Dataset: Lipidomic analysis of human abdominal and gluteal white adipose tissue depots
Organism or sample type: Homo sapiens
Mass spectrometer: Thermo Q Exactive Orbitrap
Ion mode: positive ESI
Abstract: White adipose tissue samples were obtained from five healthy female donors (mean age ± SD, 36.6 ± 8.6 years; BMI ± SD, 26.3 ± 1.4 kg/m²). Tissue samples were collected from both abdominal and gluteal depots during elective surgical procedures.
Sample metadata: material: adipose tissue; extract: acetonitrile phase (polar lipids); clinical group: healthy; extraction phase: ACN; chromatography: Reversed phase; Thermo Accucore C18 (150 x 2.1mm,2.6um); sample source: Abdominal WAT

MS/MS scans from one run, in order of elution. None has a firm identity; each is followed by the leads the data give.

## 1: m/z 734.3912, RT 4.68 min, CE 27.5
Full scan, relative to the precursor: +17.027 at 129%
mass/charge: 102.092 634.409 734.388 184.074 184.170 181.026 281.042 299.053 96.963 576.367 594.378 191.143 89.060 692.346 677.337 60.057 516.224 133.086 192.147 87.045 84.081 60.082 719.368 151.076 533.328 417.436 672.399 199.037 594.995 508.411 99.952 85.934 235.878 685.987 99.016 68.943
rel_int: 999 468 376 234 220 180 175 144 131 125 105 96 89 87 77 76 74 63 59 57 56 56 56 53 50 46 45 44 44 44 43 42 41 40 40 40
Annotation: Small ions: 133.086 C6H13O3+, 102.092 C5H12NO+, 89.060 C4H9O2+, 87.045 C4H7O2+, 84.081 C5H10N+.

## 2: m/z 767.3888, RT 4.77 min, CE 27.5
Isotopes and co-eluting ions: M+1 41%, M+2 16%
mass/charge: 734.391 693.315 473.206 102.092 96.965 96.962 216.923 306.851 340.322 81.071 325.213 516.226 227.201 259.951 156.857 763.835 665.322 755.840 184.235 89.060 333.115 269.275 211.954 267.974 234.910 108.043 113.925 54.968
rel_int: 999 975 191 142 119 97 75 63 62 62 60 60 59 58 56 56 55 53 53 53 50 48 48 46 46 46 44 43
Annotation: Small ions: 102.092 C5H12NO+, 89.060 C4H9O2+.

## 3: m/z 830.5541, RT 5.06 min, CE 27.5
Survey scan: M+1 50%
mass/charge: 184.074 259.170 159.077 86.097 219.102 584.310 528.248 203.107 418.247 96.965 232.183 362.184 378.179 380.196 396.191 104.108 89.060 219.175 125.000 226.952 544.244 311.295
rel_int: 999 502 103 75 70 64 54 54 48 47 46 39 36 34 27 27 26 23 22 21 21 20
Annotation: Small ions: 159.077 C6H11N2O3+, 86.097 C5H12N+.

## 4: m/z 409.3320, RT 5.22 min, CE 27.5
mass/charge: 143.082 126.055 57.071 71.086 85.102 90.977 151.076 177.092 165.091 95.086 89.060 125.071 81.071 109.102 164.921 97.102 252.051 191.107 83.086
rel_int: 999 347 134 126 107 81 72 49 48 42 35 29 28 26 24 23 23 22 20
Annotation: Small ions: 143.082 C6H11N2O2+, 126.055 C6H8NO2+, 85.102 C6H13+, 71.086 C5H11+. The spectrum may be mixed.

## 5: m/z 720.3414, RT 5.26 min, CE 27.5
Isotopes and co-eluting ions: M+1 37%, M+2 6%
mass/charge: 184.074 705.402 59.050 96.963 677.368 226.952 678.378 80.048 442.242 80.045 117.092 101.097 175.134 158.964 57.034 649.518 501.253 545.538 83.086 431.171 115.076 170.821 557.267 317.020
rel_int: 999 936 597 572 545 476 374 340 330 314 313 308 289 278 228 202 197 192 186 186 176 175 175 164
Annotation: Small ions: 117.092 C6H13O2+, 115.076 C6H11O2+, 101.097 C6H13O+, 83.086 C6H11+.

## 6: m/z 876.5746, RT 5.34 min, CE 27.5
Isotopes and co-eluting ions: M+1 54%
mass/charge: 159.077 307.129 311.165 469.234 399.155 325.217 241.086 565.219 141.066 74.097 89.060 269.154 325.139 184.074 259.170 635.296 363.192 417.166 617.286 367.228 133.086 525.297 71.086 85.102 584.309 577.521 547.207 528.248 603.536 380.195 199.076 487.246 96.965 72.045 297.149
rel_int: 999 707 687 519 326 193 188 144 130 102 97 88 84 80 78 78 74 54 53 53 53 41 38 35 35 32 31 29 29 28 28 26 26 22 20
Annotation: Small ions: 159.077 C6H11N2O3+, 141.066 C6H9N2O2+, 133.086 C6H13O3+, 89.060 C4H9O2+.

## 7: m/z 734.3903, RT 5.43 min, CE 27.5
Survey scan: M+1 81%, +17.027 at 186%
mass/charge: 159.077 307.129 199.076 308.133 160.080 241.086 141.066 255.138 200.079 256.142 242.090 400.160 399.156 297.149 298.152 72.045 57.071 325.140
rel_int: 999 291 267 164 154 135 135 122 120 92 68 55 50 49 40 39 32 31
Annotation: Small ions: 159.077 C6H11N2O3+, 141.066 C6H9N2O2+.

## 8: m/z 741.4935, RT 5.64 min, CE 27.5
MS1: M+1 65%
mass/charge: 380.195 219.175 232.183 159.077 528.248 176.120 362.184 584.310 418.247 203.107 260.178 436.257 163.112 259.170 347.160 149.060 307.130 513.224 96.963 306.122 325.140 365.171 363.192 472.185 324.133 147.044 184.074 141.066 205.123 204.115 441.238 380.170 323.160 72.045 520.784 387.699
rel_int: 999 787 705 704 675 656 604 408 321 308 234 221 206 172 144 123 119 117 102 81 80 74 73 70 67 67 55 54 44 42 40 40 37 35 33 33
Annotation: Small ions: 163.112 C11H15O+, 159.077 C6H11N2O3+, 141.066 C6H9N2O2+.
